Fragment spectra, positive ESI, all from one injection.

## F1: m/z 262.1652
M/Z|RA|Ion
244.1338|74|
244.0934|100|
209.0802|40|
202.0854|52|
199.0966|35|C10H15O4+ (loss of C2H9NO)
183.1190|33|
181.0852|54|C10H13O3+ (loss of C2H11NO2)
164.1072|42|C10H14NO+ (loss of C2H10O4)
152.0706|93|
146.0963|39|C10H12N+
131.0492|75|C9H7O+
116.0704|74|C5H10NO2+
113.0345|76|
111.0803|39|C7H11O+
101.0598|89|C5H9O2+
98.0601|78|C5H8NO+
87.0441|83|C4H7O2+
86.0603|37|C4H8NO+
Annotation?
Ion formula probably C12H24NO5+. A better scan would help confirm this. Elutes at 43 s.

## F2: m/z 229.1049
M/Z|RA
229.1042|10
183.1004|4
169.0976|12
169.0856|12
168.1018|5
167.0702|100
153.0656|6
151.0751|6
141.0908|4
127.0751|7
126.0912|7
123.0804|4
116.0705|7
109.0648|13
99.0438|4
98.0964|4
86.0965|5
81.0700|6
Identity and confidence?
Ion formula probably C9H18NaO5+. This ion alone may not settle the call. Elutes at 43 s.

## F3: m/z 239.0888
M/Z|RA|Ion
239.0885|100|C10H16NaO5+ precursor
221.0793|4|C10H14NaO4+ (loss of H2O)
193.0846|3|
179.1055|3|
179.0898|3|
179.0694|4|C10H11O3+ (loss of H5NaO2)
175.0737|3|C9H12NaO2+ (loss of CH2O2 + H2O)
165.0655|5|
151.0751|3|C9H11O2+ (loss of CH5NaO3)
136.0399|6|
123.0802|4|C8H11O+
109.0645|3|C7H9O+
108.0442|8|
107.0854|3|C8H11+
96.0441|3|
95.0491|3|C6H7O+
87.0440|5|C4H7O2+
83.0492|19|C5H7O+
Identity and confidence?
Ion C10H16NaO5+, likely [M+Na]+ of C10H16O5; structure open. A better scan would help confirm this. Elutes at 44 s.

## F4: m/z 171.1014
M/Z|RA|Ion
153.0910|13|C9H13O2+ (loss of H2O)
153.0661|7|
153.0546|10|
139.0390|50|
127.0388|8|C6H7O3+ (loss of C3H8)
125.0961|11|C8H13O+ (loss of CH2O2)
125.0597|13|C7H9O2+ (loss of C2H6O)
111.0803|29|C7H11O+ (loss of C2H4O2)
111.0440|100|C6H7O2+ (loss of C3H8O)
109.0648|6|C7H9O+ (loss of C2H6O2)
107.0856|6|C8H11+ (loss of CH2O2 + H2O)
99.0439|19|C5H7O2+ (loss of C4H8O)
97.0645|10|C6H9O+ (loss of C3H6O2)
89.0709|6|
83.0856|26|C6H11+ (loss of C3H4O3)
83.0492|14|C5H7O+ (loss of C4H8O2)
81.0700|7|C6H9+ (loss of C3H6O3)
79.0544|8|C6H7+ (loss of C3H8O3)
Identity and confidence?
Ion C9H15O3+, likely [M+H]+ of C9H14O3; structure open. Elutes at 44 s.

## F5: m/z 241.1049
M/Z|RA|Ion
241.1044|100|C10H18NaO5+ precursor
223.1453|11|
223.0945|10|C10H16NaO4+ (loss of H2O)
183.0620|6|C7H12NaO4+ (loss of C3H6O)
181.0851|5|C10H13O3+ (loss of H5NaO2)
177.0905|5|
167.0697|5|C9H11O3+ (loss of CH7NaO2)
137.0594|5|C8H9O2+
135.0802|8|C9H11O+
123.0802|5|C8H11O+
121.0643|4|C8H9O+
112.0866|7|
109.0647|4|C7H9O+
107.0855|4|C8H11+
99.0440|9|C5H7O2+
97.0646|5|C6H9O+
95.0490|8|C6H7O+
87.0441|4|C4H7O2+
What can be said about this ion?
Ion formula probably C10H18NaO5+. This ion alone may not settle the call. Elutes at 47 s.

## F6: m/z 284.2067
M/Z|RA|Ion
279.0098|1|
266.1756|1|
266.1388|2|
243.0311|2|
239.1488|95|C10H23O6+ (loss of C2H7N)
224.1292|1|
195.1221|6|C8H19O5+ (loss of C4H11NO)
177.1119|10|
151.0961|5|C6H15O4+
133.0858|69|C6H13O3+
125.0958|2|
107.0701|2|
89.0597|100|C4H9O2+
87.0440|3|
Best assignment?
Tentatively 3,6,9,12,15-Pentaoxaheptadecan-1-ol, CCOCCOCCOCCOCCOCCO (C12H26O6, [M+NH4]+). Class: Organooxygen compounds. Elutes at 50 s.
Structure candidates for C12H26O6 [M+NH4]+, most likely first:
3,6,9,12,15-Pentaoxaheptadecan-1-ol, CCOCCOCCOCCOCCOCCO 55%
something else 45%

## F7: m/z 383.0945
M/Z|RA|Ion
383.0946|100|C15H20NaO10+ precursor
365.1685|1|
321.1441|2|
317.6582|1|
276.0080|1|
251.1209|1|
221.0418|12|C9H10NaO5+
219.1192|1|
217.7985|1|
185.0418|17|C6H10NaO5+
137.9317|1|
What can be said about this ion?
[M+Na]+ of C15H20O10; probably COc1cc(C(=O)OC2OC(CO)C(O)C(O)C2O)cc(O)c1OC or a near isomer. Elutes at 51 s.
Structure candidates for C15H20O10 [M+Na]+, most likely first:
Glucosyringic acid, COc1cc(C(=O)O)cc(OC)c1OC1OC(CO)C(O)C(O)C1O 9%
Benzoic acid + 1O, 2MeO, O-Hex, COc1cc(C(=O)OC2OC(CO)C(O)C(O)C2O)cc(OC)c1O 8%
COc1cc(C(=O)OC2OC(CO)C(O)C(O)C2O)cc(O)c1OC 4%
something else 79%

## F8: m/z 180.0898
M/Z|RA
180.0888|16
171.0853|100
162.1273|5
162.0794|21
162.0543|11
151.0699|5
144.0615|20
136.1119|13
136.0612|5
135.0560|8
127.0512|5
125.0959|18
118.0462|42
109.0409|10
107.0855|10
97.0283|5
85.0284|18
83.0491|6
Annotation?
Neutral losses: H2O to 162.0794. Small ions: 107.0855 C8H11+. Elutes at 51 s.

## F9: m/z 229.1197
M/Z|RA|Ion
229.1207|12|C10H17N2O4+ precursor
211.0802|2|
183.1128|100|C9H15N2O2+ (loss of CH2O2)
169.0853|8|C9H13O3+ (loss of CH4N2O)
167.0699|5|C9H11O3+ (loss of CH6N2O)
155.1177|10|C8H15N2O+ (loss of C2H2O3)
151.0750|3|
138.0911|15|C8H12NO+ (loss of C2H5NO3)
127.0751|3|
126.0915|2|
123.0803|2|
118.0862|61|C5H12NO2+
116.0704|11|C5H10NO2+
113.0597|2|
109.0647|3|
99.0439|3|
86.0965|8|C5H12N+
84.0445|92|C4H6NO+
Best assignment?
[M+H]+ of C10H16N2O4; a weak lead is Pyroglutamylvaline, CC(C)C(NC(=O)C1CCC(=O)N1)C(=O)O or something close to it. Elutes at 51 s.
Structure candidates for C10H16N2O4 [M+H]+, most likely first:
Pyroglutamylvaline, CC(C)C(NC(=O)C1CCC(=O)N1)C(=O)O 60%
3-(3,6-dioxo-5-propan-2-ylpiperazin-2-yl)propanoic acid, CC(C)C1NC(=O)C(CCC(=O)O)NC1=O 4%
something else 36%

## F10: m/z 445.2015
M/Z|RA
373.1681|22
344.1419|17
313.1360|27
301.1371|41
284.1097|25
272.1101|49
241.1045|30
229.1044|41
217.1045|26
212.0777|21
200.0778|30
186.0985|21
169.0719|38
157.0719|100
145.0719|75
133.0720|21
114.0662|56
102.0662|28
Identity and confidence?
Small ions: 169.0719 C6H9N4O2+, 114.0662 C4H8N3O+, 102.0662 C3H8N3O+. Formula candidates: C21H29N6O3S+ 0.25. Elutes at 51 s.

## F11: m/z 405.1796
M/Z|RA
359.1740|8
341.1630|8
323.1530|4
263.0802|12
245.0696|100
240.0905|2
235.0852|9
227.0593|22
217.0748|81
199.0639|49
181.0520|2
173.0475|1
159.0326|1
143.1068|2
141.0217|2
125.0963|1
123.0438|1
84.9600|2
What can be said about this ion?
Formula candidates: C16H29N4O6S+ 0.21. Elutes at 53 s.

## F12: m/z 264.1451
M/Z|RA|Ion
246.1707|23|
246.1488|69|
218.0797|17|
200.0690|17|
152.8347|17|
144.0653|100|C6H10NO3+
142.0490|19|C6H8NO3+
135.9653|18|
134.0811|44|C5H12NO3+
120.0810|50|C8H10N+
116.0705|35|C5H10NO2+
116.0339|17|C4H6NO3+
99.0440|95|C5H7O2+
91.1013|14|
87.0440|78|C4H7O2+
77.0164|14|
What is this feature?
Ion C11H22NO6+, likely [M+H]+ of C11H21NO6; structure open. Elutes at 54 s.
Structure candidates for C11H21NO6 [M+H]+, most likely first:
CC(C)(CO)C(O)C(=O)NCCC(=O)OCCO (in silico) 17%
something else 83%

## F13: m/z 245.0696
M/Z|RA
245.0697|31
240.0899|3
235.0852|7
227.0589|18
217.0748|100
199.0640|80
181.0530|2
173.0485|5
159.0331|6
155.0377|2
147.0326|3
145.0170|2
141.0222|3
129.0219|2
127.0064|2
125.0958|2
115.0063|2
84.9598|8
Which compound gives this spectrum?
Likely metal adduct ion. Elutes at 54 s.

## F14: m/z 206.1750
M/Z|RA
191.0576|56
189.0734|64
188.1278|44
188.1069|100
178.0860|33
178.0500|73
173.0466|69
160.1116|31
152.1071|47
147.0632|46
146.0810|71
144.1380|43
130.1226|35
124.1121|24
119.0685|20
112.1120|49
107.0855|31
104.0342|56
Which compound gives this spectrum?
Ion formula probably C10H24NO3+. Elutes at 57 s.

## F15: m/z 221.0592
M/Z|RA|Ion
221.0587|100|C10H10ClN4+ precursor
206.0684|9|
205.0604|13|
188.0578|2|
186.0898|60|C10H10N4+•
185.0821|20|C10H9N4+ (loss of HCl)
179.1067|2|
175.1119|2|
175.0749|3|
161.0961|4|
161.0594|3|
160.0627|3|
147.0802|2|
135.0806|2|
119.0856|2|
109.0648|2|
108.0681|5|
105.0698|2|
Which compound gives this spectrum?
Ion C10H10ClN4+, likely [M+H]+ of C10H9ClN4; structure open. A better scan would help confirm this. Elutes at 58 s.
Structure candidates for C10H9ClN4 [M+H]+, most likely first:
4-N-(6-chloropyridazin-3-yl)benzene-1,4-diamine, Nc1ccc(Nc2ccc(Cl)nn2)cc1 26%
4-N-(5-chloropyrimidin-2-yl)benzene-1,4-diamine, Nc1ccc(Nc2ncc(Cl)cn2)cc1 4%
Nc1ccc(Nc2nccc(Cl)n2)cc1 (in silico) 3%
something else 67%

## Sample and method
Study organism: Homo sapiens
Mass spectrometer: Q Exactive
Preparation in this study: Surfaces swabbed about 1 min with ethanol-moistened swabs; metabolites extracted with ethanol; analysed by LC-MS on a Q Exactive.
Setting: house
Material: surface swab
Extract: ethanol
Title: Homechem LCMS data
